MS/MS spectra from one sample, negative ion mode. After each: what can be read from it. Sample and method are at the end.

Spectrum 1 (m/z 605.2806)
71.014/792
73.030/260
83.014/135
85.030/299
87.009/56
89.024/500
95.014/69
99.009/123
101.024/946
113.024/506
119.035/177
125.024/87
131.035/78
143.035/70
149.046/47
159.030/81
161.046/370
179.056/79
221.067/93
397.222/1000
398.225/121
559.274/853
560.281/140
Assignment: Tentative composition C28H45O14-. Confidence 0.62.
Assigned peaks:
- 559.274 = C27H43O12- (CH2O2 lost)
- 397.222 = C21H33O7-
- 125.024 = C6H5O3-
- 119.035 = C4H7O4-
- 113.024 = C5H5O3-
- 101.024 = C4H5O3-
- 99.009 = C4H3O3-
- 95.014 = C5H3O2-
- 89.024 = C3H5O3-
- 87.009 = C3H3O3-
- 85.030 = C4H5O2-
- 83.014 = C4H3O2-
- 73.030 = C3H5O2-
- 71.014 = C3H3O2-

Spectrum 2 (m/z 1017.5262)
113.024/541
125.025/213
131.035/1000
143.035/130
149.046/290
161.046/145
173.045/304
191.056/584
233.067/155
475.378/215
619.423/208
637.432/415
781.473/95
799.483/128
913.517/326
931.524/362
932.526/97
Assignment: Tentative composition C50H81O21-. Confidence 0.62.
Assigned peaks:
- 931.524 = C47H79O18- (C3H2O3 lost)
- 913.517 = C47H77O17-
- 799.483 = C42H71O14-
- 637.432 = C36H61O9-
- 619.423 = C36H59O8-
- 475.378 = C30H51O4-
- 233.067 = C9H13O7-
- 191.056 = C7H11O6-
- 173.045 = C7H9O5-
- 125.025 = C6H5O3-
- 113.024 = C5H5O3-

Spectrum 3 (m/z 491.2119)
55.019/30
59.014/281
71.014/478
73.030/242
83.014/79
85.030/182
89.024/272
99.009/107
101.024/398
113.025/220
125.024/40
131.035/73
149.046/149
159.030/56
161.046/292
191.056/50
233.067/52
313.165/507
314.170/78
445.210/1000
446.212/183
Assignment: Tentative composition C22H35O12-. Confidence 0.60.
Assigned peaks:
- 445.210 = C21H33O10- (CH2O2 lost)
- 313.165 = C16H25O6-
- 233.067 = C9H13O7-
- 191.056 = C7H11O6-
- 113.025 = C5H5O3-
- 101.024 = C4H5O3-
- 99.009 = C4H3O3-
- 89.024 = C3H5O3-
- 85.030 = C4H5O2-
- 83.014 = C4H3O2-
- 73.030 = C3H5O2-
- 71.014 = C3H3O2-
- 59.014 = C2H3O2-

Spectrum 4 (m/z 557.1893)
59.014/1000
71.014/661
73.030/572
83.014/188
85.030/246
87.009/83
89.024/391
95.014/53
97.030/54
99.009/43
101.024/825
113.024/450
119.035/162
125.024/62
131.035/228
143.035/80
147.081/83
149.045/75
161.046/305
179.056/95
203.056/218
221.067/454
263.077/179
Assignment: Tentative composition C25H33O14-. Confidence 0.77.
Assigned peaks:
- 263.077 = C10H15O8-
- 203.056 = C8H11O6-
- 147.081 = C10H11O-
- 125.024 = C6H5O3-
- 119.035 = C4H7O4-
- 113.024 = C5H5O3-
- 101.024 = C4H5O3-
- 99.009 = C4H3O3-
- 97.030 = C5H5O2-
- 95.014 = C5H3O2-
- 89.024 = C3H5O3-
- 87.009 = C3H3O3-
- 85.030 = C4H5O2-
- 83.014 = C4H3O2-
- 73.030 = C3H5O2-
- 71.014 = C3H3O2-
- 59.014 = C2H3O2-

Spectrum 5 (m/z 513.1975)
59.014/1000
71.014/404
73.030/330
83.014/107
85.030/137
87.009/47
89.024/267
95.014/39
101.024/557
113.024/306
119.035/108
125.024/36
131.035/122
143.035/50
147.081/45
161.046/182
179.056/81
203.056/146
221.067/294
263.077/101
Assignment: Tentative composition C24H33O12-. Confidence 0.65.
Assigned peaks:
- 263.077 = C10H15O8-
- 203.056 = C8H11O6-
- 147.081 = C10H11O-
- 119.035 = C4H7O4-
- 113.024 = C5H5O3-
- 101.024 = C4H5O3-
- 89.024 = C3H5O3-
- 87.009 = C3H3O3-
- 85.030 = C4H5O2-
- 83.014 = C4H3O2-
- 73.030 = C3H5O2-
- 71.014 = C3H3O2-
- 59.014 = C2H3O2-

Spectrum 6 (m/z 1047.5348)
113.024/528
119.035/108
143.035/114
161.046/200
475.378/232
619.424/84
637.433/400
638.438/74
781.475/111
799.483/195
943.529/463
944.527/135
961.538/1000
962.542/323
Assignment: Tentative composition C51H83O22-. Confidence 0.69.
Assigned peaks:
- 961.538 = C48H81O19- (C3H2O3 lost)
- 943.529 = C48H79O18-
- 799.483 = C42H71O14-
- 637.433 = C36H61O9-
- 619.424 = C36H59O8-
- 475.378 = C30H51O4-
- 119.035 = C4H7O4-
- 113.024 = C5H5O3-
Possible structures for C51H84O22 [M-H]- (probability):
- 25% Protodioscin, CC(CCC1(O)OC2CC3C4CC=C5CC(OC6OC(CO)C(OC7OC(C)C(O)C(O)C7O)C(O)C6OC6OC(C)C(O)C(O)C6O)CCC5(C)C4CCC3(C)C2C1C)COC1OC(CO)C(O)C(O)C1O
- 9% COC1(CCC(C)COC2OC(CO)C(O)C(O)C2O)OC2CC3C4CC=C5CC(OC6OC(CO)C(OC7OC(CO)C(O)C7O)C(OC7OC(C)C(O)C(O)C7O)C6O)CCC5(C)C4CCC3(C)C2C1C
- 66% not listed

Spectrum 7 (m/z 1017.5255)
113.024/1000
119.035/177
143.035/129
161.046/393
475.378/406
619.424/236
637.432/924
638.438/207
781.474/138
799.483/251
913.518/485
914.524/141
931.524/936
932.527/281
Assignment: Tentative composition C50H81O21-. Confidence 0.70.
Assigned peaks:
- 931.524 = C47H79O18- (C3H2O3 lost)
- 913.518 = C47H77O17-
- 799.483 = C42H71O14-
- 637.432 = C36H61O9-
- 619.424 = C36H59O8-
- 475.378 = C30H51O4-
- 119.035 = C4H7O4-
- 113.024 = C5H5O3-

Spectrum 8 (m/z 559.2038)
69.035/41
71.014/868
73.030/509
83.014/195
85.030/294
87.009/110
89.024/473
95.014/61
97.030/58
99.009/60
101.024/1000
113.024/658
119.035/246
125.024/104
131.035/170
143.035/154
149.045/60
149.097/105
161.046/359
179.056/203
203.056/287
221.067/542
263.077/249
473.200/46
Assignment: Tentative composition C25H35O14-. Confidence 0.60.
Assigned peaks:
- 473.200 = C22H33O11- (C3H2O3 lost)
- 263.077 = C10H15O8-
- 203.056 = C8H11O6-
- 149.097 = C10H13O-
- 125.024 = C6H5O3-
- 119.035 = C4H7O4-
- 113.024 = C5H5O3-
- 101.024 = C4H5O3-
- 99.009 = C4H3O3-
- 97.030 = C5H5O2-
- 95.014 = C5H3O2-
- 89.024 = C3H5O3-
- 87.009 = C3H3O3-
- 85.030 = C4H5O2-
- 83.014 = C4H3O2-
- 73.030 = C3H5O2-
- 71.014 = C3H3O2-
- 69.035 = C4H5O-

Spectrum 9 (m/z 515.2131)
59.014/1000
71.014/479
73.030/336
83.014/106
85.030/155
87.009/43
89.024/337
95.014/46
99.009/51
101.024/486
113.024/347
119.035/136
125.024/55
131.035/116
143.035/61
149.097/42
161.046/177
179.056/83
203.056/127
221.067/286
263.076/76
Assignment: Tentative composition C24H35O12-. Confidence 0.58.
Assigned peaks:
- 263.076 = C10H15O8-
- 203.056 = C8H11O6-
- 149.097 = C10H13O-
- 125.024 = C6H5O3-
- 119.035 = C4H7O4-
- 113.024 = C5H5O3-
- 101.024 = C4H5O3-
- 99.009 = C4H3O3-
- 95.014 = C5H3O2-
- 89.024 = C3H5O3-
- 87.009 = C3H3O3-
- 85.030 = C4H5O2-
- 83.014 = C4H3O2-
- 73.030 = C3H5O2-
- 71.014 = C3H3O2-
- 59.014 = C2H3O2-

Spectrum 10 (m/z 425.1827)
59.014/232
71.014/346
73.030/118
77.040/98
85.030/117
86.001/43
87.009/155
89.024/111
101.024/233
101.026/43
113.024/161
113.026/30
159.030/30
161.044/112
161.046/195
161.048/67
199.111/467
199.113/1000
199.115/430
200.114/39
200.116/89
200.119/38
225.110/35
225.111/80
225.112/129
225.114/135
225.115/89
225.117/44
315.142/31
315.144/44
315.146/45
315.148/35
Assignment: Tentative composition C21H29O9-. Confidence 0.60.
Assigned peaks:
- 315.146 = C15H23O7-
- 315.144 = C15H23O7-
- 225.115 = C12H17O4-
- 225.114 = C12H17O4-
- 225.112 = C12H17O4-
- 225.111 = C12H17O4-
- 199.115 = C14H15O-
- 199.113 = C14H15O-
- 199.111 = C14H15O-
- 113.024 = C5H5O3-
- 101.026 = C4H5O3-
- 101.024 = C4H5O3-
- 89.024 = C3H5O3-
- 87.009 = C3H3O3-
- 85.030 = C4H5O2-
- 77.040 = C6H5-
- 73.030 = C3H5O2-
- 71.014 = C3H3O2-
- 59.014 = C2H3O2-
Possible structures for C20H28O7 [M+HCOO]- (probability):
- 29% Pteroside B, Cc1cc2c(c(C)c1CCOC1OC(CO)C(O)C(O)C1O)C(=O)C(C)C2
- 71% not listed

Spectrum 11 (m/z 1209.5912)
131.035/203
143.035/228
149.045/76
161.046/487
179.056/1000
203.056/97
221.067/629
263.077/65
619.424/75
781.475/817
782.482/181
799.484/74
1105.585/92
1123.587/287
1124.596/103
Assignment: Tentative composition C57H93O27-. Confidence 0.61.
Assigned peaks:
- 1123.587 = C54H91O24- (C3H2O3 lost)
- 1105.585 = C54H89O23-
- 799.484 = C42H71O14-
- 263.077 = C10H15O8-
- 203.056 = C8H11O6-

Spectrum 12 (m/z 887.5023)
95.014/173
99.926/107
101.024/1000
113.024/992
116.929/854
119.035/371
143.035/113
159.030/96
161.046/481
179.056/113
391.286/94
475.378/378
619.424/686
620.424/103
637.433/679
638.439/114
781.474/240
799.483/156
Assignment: Ion C45H75O17-, likely [M+HCOO]- of C44H74O15; structure open. Confidence 0.76.
Assigned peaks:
- 799.483 = C42H71O14- (C3H4O3 lost)
- 781.474 = C42H69O13-
- 637.433 = C36H61O9-
- 619.424 = C36H59O8-
- 475.378 = C30H51O4-
- 391.286 = C24H39O4-
- 119.035 = C4H7O4-
- 113.024 = C5H5O3-
- 101.024 = C4H5O3-
- 95.014 = C5H3O2-

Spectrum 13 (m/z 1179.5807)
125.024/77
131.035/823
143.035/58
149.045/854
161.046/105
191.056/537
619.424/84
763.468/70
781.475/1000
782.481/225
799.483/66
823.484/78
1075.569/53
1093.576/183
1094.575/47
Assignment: Tentative composition C56H91O26-. Confidence 0.69.
Assigned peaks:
- 1093.576 = C53H89O23- (C3H2O3 lost)
- 1075.569 = C53H87O22-
- 799.483 = C42H71O14-
- 191.056 = C7H11O6-
- 125.024 = C6H5O3-

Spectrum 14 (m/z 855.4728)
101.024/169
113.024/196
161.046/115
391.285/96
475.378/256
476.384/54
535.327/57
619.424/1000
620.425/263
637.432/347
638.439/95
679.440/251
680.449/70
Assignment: Tentative composition C44H71O16-. Confidence 0.62.
Assigned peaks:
- 679.440 = C38H63O10-
- 637.432 = C36H61O9-
- 619.424 = C36H59O8-
- 535.327 = C30H47O8-
- 475.378 = C30H51O4-
- 391.285 = C24H39O4-
- 113.024 = C5H5O3-
- 101.024 = C4H5O3-

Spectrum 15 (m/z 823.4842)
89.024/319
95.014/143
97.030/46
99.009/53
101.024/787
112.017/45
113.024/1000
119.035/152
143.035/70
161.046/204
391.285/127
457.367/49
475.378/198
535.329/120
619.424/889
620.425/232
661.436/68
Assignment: Tentative composition C44H71O14-. Confidence 0.58.
Assigned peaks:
- 619.424 = C36H59O8-
- 535.329 = C30H47O8-
- 475.378 = C30H51O4-
- 457.367 = C30H49O3-
- 391.285 = C24H39O4-
- 119.035 = C4H7O4-
- 113.024 = C5H5O3-
- 101.024 = C4H5O3-
- 99.009 = C4H3O3-
- 97.030 = C5H5O2-
- 95.014 = C5H3O2-
- 89.024 = C3H5O3-

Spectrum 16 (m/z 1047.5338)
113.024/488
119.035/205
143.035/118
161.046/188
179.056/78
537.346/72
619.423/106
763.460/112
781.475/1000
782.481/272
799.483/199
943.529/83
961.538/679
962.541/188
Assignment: Ion C51H83O22-, likely [M-H]- of C51H84O22; structure open. Confidence 0.75.
Assigned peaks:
- 961.538 = C48H81O19- (C3H2O3 lost)
- 943.529 = C48H79O18-
- 799.483 = C42H71O14-
- 763.460 = C42H67O12-
- 619.423 = C36H59O8-
- 119.035 = C4H7O4-
- 113.024 = C5H5O3-
Possible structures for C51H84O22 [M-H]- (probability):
- 10% Protodioscin, CC(CCC1(O)OC2CC3C4CC=C5CC(OC6OC(CO)C(OC7OC(C)C(O)C(O)C7O)C(O)C6OC6OC(C)C(O)C(O)C6O)CCC5(C)C4CCC3(C)C2C1C)COC1OC(CO)C(O)C(O)C1O
- 3% CC1CCC2(OC1)OC1CC3C4CCC5CC(OC6OC(CO)C(OC7OC(C)C(O)C(OC8OC(CO)C(O)C(O)C8O)C7O)C(O)C6OC6OC(CO)C(O)C(O)C6O)CCC5(C)C4CCC3(C)C1C2C (in silico)
- 3% CC1CCC2(OC1)OC1CC3C4CCC5CC(OC6OC(CO)C(O)C(O)C6OC6OC(C)C(OC7OC(CO)C(O)C(OC8OC(CO)C(O)C(O)C8O)C7O)C(O)C6O)CCC5(C)C4CCC3(C)C1C2C (in silico)
- 84% not listed
